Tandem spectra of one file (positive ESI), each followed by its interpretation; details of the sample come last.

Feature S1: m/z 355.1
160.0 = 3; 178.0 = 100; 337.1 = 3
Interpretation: Best ion formula, uncertain: C12H23N2O6S2+. This ion alone may not settle the call. Eluted at 421 s. Collision energy 35.

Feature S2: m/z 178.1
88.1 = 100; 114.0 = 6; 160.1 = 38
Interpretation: Best ion formula, uncertain: C6H12NO3S+. A better scan would help confirm this. Eluted at 422 s. Collision energy 35.

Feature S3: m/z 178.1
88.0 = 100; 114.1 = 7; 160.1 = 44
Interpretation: Best ion formula, uncertain: C6H12NO3S+. A better scan would help confirm this. Eluted at 426 s. Collision energy 35.

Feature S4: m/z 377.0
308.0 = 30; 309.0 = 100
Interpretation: Reads as inorganic or metal-containing ion. A better scan would help confirm this. Eluted at 551 s. Collision energy 35.

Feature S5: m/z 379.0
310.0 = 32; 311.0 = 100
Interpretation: Reads as inorganic or metal-containing ion. A better scan would help confirm this. Eluted at 553 s. Collision energy 35.

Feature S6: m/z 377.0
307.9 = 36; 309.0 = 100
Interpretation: Reads as inorganic or metal-containing ion. A better scan would help confirm this. Eluted at 564 s. Collision energy 35.

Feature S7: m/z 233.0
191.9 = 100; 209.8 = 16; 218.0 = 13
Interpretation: Reads as inorganic or metal-containing ion. A better scan would help confirm this. Eluted at 575 s. Collision energy 35.

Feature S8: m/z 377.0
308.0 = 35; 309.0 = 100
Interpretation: Reads as inorganic or metal-containing ion. A better scan would help confirm this. Eluted at 577 s. Collision energy 35.

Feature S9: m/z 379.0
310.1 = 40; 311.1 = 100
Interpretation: Reads as inorganic or metal-containing ion. A better scan would help confirm this. Eluted at 580 s. Collision energy 35.

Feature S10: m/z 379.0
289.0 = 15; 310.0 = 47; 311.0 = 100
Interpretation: Reads as inorganic or metal-containing ion. A better scan would help confirm this. Eluted at 598 s. Collision energy 35.

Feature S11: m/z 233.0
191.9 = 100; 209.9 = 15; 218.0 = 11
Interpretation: Reads as inorganic or metal-containing ion. A better scan would help confirm this. Eluted at 617 s. Collision energy 35.

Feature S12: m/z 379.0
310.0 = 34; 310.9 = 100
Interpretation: Reads as inorganic or metal-containing ion. A better scan would help confirm this. Eluted at 659 s. Collision energy 35.

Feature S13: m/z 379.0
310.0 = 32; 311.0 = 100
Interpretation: Reads as inorganic or metal-containing ion. A better scan would help confirm this. Eluted at 664 s. Collision energy 35.

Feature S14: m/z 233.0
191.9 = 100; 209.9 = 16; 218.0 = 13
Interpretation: Reads as inorganic or metal-containing ion. Eluted at 674 s. Collision energy 35.

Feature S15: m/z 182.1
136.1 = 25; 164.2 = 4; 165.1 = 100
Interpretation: Best ion formula, uncertain: C9H12NO3+. A better scan would help confirm this. Eluted at 719 s. Collision energy 35.

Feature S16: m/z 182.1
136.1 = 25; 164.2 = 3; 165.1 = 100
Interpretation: Best ion formula, uncertain: C9H12NO3+. A better scan would help confirm this. Eluted at 720 s. Collision energy 35.

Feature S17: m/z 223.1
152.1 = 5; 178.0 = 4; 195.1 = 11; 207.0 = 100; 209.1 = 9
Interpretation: Best ion formula, uncertain: C11H15N2O3+. This ion alone may not settle the call. Eluted at 720 s. Collision energy 35.

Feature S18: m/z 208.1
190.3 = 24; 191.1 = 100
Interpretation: Best ion formula, uncertain: C10H11ClN3+. A better scan would help confirm this. Eluted at 722 s. Collision energy 35.

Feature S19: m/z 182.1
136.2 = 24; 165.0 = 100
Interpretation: Best ion formula, uncertain: C9H12NO3+. A better scan would help confirm this. Eluted at 722 s. Collision energy 35.

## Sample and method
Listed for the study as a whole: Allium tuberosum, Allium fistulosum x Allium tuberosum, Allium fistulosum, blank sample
MS platform: LTQ-FT (Thermo Fisher Scientific)
This injection: organism: Allium fistulosum; tissue: leaf; cultivar: Nissatonegi
Data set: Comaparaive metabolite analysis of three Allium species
